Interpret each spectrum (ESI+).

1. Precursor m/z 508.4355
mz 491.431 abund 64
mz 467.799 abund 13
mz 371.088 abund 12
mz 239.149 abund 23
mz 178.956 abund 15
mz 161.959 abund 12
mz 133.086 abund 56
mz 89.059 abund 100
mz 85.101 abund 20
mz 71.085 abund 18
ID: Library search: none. No formula scored well. Small ions: 89.059 C4H9O2+, 85.101 C6H13+, 71.085 C5H11+. Possible markers: 89.059 (polyethylene glycol unit). The spectrum may be mixed. It comes off at 4.5 min. CE 35.

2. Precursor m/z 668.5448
mz 615.498 abund 33 (C39H67O5+ loss of 2 H2O + NH3)
mz 533.419 abund 96
mz 493.389 abund 70 (C30H53O5+ loss of C9H21NO2)
mz 339.289 abund 60 (C21H39O3+)
mz 177.112 abund 30
mz 133.086 abund 71
mz 121.101 abund 22 (C9H13+)
mz 89.059 abund 100
mz 87.044 abund 20 (C4H7O2+)
mz 81.070 abund 28 (C6H9+)
ID: C39H74NO7+; most likely C39H70O7 as [M+NH4]+. No structure assigned. The spectrum may be mixed. It comes off at 4.6 min. CE 35.

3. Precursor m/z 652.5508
mz 646.573 abund 67
mz 571.472 abund 100 (C37H63O4+ loss of C2H11NO2)
mz 548.634 abund 61
mz 430.068 abund 60
mz 335.257 abund 91 (C21H35O3+)
mz 311.259 abund 65 (C22H33N+•)
mz 261.221 abund 64 (C18H29O+)
mz 177.112 abund 54
mz 133.085 abund 92
mz 89.059 abund 84
ID: Best ion formula, uncertain: C39H74NO6+. Class: Glycerolipids. This scan alone may not settle the call. It comes off at 4.5 min. CE 35.

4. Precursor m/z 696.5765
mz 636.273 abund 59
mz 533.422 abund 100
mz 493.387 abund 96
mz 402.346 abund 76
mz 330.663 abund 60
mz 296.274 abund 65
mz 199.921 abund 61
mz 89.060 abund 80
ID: Best ion formula, uncertain: C41H78NO7+. This scan alone may not settle the call. Some main peaks are unassigned, so the spectrum may be mixed. It comes off at 4.5 min. CE 35.

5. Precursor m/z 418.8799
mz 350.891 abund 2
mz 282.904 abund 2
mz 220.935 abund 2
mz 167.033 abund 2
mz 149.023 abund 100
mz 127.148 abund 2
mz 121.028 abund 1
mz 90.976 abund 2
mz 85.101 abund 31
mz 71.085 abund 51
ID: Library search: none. No formula scored well. Small ions: 85.101 C6H13+, 71.085 C5H11+. The spectrum may be mixed. It comes off at 4.5 min. CE 35.

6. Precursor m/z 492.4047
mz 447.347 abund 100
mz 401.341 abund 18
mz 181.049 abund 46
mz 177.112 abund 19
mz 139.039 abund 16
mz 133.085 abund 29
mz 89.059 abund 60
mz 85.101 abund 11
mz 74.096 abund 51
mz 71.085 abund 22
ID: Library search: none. No formula scored well. Neutral losses: C2H7N to 447.347. Small ions: 139.039 C7H7O3+, 89.059 C4H9O2+, 85.101 C6H13+, 74.096 C4H12N+, 71.085 C5H11+. Possible markers: 89.059 (polyethylene glycol unit). The spectrum may be mixed. It comes off at 4.5 min. CE 35.

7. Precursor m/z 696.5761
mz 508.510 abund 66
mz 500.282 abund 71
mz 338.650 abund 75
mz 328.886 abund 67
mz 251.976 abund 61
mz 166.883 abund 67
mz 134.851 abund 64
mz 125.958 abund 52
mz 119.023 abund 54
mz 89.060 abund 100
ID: Best ion formula, uncertain: C41H78NO7+. This scan alone may not settle the call. Some main peaks are unassigned, so the spectrum may be mixed. It comes off at 4.5 min. CE 35.

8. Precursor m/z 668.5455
mz 623.384 abund 15
mz 533.419 abund 73
mz 511.259 abund 19
mz 493.388 abund 54 (C30H53O5+ loss of C9H21NO2)
mz 339.288 abund 36 (C21H39O3+)
mz 177.112 abund 22
mz 133.086 abund 53
mz 95.085 abund 16 (C7H11+)
mz 89.059 abund 100
mz 87.044 abund 17 (C4H7O2+)
ID: C39H74NO7+; most likely C39H70O7 as [M+NH4]+. No structure assigned. This scan alone may not settle the call. The spectrum may be mixed. It comes off at 4.5 min. CE 35.

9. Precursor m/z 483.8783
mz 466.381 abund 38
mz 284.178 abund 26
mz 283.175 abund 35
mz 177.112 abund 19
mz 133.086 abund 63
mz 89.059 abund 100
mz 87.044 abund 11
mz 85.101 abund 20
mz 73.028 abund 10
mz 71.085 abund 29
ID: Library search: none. No formula scored well. Small ions: 89.059 C4H9O2+, 87.044 C4H7O2+, 85.101 C6H13+, 73.028 C3H5O2+, 71.085 C5H11+. Possible markers: 89.059 (polyethylene glycol unit). The spectrum may be mixed. It comes off at 4.5 min. CE 35.

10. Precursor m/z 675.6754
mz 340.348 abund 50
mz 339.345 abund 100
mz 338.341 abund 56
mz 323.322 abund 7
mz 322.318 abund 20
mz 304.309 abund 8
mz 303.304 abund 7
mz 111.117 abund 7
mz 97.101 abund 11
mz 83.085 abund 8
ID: The ion is C44H87N2O2+. This scan alone may not settle the call. Some main peaks are unassigned, so the spectrum may be mixed. It comes off at 4.5 min. CE 35.

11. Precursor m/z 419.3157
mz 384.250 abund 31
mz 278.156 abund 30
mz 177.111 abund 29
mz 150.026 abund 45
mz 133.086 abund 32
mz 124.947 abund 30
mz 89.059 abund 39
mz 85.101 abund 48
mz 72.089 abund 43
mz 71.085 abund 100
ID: [M+H]+ of C26H42O4; a weak lead is Diisononyl phthalate, CC(C)CCCCCCOC(=O)c1ccccc1C(=O)OCCCCCCC(C)C or something close to it. Some main peaks are unassigned, so the spectrum may be mixed. It comes off at 4.5 min. CE 35.

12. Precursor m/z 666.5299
mz 631.493 abund 38 (C39H67O6+ loss of H2O + NH3)
mz 531.404 abund 100
mz 337.273 abund 49 (C21H37O3+)
mz 293.210 abund 55 (C18H29O3+)
mz 177.112 abund 33
mz 133.085 abund 52
mz 95.085 abund 36 (C7H11+)
mz 89.059 abund 69
mz 87.044 abund 32 (C4H7O2+)
mz 81.070 abund 34 (C6H9+)
ID: Best ion formula, uncertain: C39H72NO7+. This scan alone may not settle the call. The spectrum may be mixed. It comes off at 4.5 min. CE 35.
Possible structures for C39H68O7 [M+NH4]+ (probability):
  Uvaricin, CCCCCCCCCCC(OC(C)=O)C1CCC(C2CCC(C(O)CCCCCCCCCCCCC3=CC(C)OC3=O)O2)O1 0.19
  not listed 0.81

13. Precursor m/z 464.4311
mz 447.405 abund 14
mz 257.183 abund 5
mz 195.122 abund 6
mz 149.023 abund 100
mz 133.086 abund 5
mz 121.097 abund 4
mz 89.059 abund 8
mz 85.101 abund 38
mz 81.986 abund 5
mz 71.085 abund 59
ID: The ion is C26H58NO5+. This scan alone may not settle the call. The spectrum may be mixed. It comes off at 4.5 min. CE 35.

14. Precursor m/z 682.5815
mz 609.399 abund 11
mz 299.293 abund 12 (C19H39O2+)
mz 177.112 abund 28
mz 134.089 abund 12
mz 133.086 abund 64
mz 117.091 abund 20 (C6H13O2+)
mz 90.063 abund 12
mz 89.059 abund 100
mz 87.044 abund 26 (C4H7O2+)
mz 85.101 abund 33 (C6H13+)
ID: C37H80NO9+; most likely C37H76O9 as [M+NH4]+. No structure assigned. Class: Organooxygen compounds. The spectrum may be mixed. It comes off at 4.5 min. CE 35.
Possible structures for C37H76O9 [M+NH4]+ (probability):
  CCCCCCCCCCCCCCCCCCOCC(C)OCC(C)OCC(C)OCCOCCOCCOCCOCCO (in silico) 0.06
  CCCCCCCCCCCCCCCOCCOCCOCCOCCOCCOCCOCCOCCOCCCCCC 0.04
  CCCCCCCCCCCCCCCCCCCCCOCCOCCOCCOCCOCCOCCOCCOCCO (in silico) 0.04
  CCCCCCCCCCCCCCCCCCCOCC(C)OCC(C)OCCOCCOCCOCCOCCOCCO (in silico) 0.03
  not listed 0.83

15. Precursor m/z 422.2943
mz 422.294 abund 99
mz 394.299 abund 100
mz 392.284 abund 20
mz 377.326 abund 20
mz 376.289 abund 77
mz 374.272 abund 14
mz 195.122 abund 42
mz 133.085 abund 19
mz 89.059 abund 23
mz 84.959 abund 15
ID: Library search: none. No formula scored well. Neutral losses: CO to 394.299, CH2O2 to 376.289. Small ions: 89.059 C4H9O2+. Possible markers: 89.059 (polyethylene glycol unit). The spectrum may be mixed. It comes off at 4.5 min. CE 35.

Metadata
Species: Homo sapiens
MS platform: Obitrap ID-X Tribrid
Study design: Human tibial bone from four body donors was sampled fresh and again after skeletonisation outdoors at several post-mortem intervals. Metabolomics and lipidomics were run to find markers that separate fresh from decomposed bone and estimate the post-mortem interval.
Run details: material: tibial bone; decomposition stage: Fresh; clinical group: deceased body donor; time: 2-10 days (fresh, pre-placement); method: reversed-phase C18, positive ESI, lipidomics
Project: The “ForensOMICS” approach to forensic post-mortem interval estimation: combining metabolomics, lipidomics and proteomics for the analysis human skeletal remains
